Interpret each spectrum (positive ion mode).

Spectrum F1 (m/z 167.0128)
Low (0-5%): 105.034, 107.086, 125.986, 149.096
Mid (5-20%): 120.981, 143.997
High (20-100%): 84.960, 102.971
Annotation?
Likely inorganic or metal-containing ion. Retention 5.2 min.

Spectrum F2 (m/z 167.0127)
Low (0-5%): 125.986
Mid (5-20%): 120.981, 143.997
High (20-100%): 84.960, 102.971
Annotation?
Likely inorganic or metal-containing ion. Retention 5.3 min.

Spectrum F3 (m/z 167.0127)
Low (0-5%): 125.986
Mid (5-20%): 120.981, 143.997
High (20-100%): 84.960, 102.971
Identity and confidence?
Likely inorganic or metal-containing ion. Retention 5.4 min.

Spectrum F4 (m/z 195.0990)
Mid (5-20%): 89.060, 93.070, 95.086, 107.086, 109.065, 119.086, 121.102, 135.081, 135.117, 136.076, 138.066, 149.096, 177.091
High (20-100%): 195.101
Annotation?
Tentative composition C9H16NaO3+. Another ion of the same compound would help confirm this. Retention 5.4 min.

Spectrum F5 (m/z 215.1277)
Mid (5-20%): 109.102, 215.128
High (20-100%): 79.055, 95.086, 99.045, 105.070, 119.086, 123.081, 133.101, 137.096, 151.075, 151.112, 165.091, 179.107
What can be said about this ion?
Neutral losses: 2 H2O to 179.107, CH2O2 + H2O to 151.112. Likely formula C11H18O4 ([M+H]+, ion C11H19O4+). This scan alone may not settle the call. Retention 5.6 min.

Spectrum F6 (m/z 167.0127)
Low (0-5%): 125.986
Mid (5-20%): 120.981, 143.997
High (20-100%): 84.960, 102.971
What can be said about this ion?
Likely inorganic or metal-containing ion. Retention 5.6 min.

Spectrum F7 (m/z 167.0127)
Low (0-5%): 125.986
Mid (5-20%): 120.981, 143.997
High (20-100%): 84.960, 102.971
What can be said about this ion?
Likely inorganic or metal-containing ion. Retention 5.7 min.

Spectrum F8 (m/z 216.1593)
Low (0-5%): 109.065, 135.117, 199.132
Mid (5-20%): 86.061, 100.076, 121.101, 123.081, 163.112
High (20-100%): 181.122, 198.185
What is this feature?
Neutral losses: H2O + NH3 to 181.122. Assigned ions: 181.122 C11H17O2+, 163.112 C11H15O+, 123.081 C8H11O+, 121.101 C9H13+. Likely formula C11H18O3 ([M+NH4]+, ion C11H22NO3+). Some main peaks are unassigned, so the spectrum may be mixed. Retention 5.7 min.

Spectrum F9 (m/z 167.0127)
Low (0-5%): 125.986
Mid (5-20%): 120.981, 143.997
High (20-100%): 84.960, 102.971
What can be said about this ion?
Likely inorganic or metal-containing ion. Retention 5.8 min.

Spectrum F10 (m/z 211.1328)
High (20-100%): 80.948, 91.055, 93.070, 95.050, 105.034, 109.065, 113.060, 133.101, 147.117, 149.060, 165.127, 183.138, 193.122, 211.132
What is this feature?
Neutral losses: H2O to 193.122, CO to 183.138, CH2O2 to 165.127, CH2O2 + H2O to 147.117. Fragments: 165.127 C11H17O+, 147.117 C11H15+, 113.060 C6H9O2+, 95.050 C6H7O+. Likely formula C12H18O3 ([M+H]+, ion C12H19O3+). Retention 5.8 min.

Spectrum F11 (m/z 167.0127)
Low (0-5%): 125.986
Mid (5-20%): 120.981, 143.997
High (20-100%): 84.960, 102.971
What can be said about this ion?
Likely inorganic or metal-containing ion. Retention 5.9 min.

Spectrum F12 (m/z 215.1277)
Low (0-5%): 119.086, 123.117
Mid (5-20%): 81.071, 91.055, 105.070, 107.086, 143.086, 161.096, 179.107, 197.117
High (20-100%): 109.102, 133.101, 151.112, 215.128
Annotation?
Neutral losses: 3 H2O to 161.096, CH2O2 + H2O to 151.112. Fragment formulas: 151.112 C10H15O+, 133.101 C10H13+. Tentatively the lipid FA 11:2;O2 (C11H18O4, [M+H]+). Retention 5.9 min.

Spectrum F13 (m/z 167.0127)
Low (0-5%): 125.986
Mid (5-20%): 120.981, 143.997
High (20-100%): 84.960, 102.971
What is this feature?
Likely inorganic or metal-containing ion. Retention 6.0 min.

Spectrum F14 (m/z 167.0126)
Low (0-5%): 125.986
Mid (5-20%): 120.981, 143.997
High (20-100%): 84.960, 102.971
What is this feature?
Likely inorganic or metal-containing ion. Retention 6.2 min.

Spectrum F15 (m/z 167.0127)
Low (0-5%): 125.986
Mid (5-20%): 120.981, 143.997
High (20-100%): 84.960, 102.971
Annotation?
Likely inorganic or metal-containing ion. Retention 6.3 min.

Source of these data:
Instrument: Q Exactive
Run type: blank
Dataset: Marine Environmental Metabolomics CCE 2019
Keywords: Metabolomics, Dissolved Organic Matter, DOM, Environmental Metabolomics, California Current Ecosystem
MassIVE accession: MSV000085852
